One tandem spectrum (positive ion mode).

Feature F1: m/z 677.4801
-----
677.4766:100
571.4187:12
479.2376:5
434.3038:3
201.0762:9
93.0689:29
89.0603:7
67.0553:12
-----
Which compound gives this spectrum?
C34H70NaO11+; most likely C34H70O11 as [M+Na]+. No structure assigned. Likely class: Organooxygen compounds. Another ion of the same compound would help confirm this. Retention time: 6.0 min.
Fragment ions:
- 89.0603 = C4H9O2+
- 93.0689 = C7H9+
- 201.0762 = C9H13O5+
- 677.4766 = precursor

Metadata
Species: Tunicata
Acquired on: 6545 Q-TOF LC/MS
Preparation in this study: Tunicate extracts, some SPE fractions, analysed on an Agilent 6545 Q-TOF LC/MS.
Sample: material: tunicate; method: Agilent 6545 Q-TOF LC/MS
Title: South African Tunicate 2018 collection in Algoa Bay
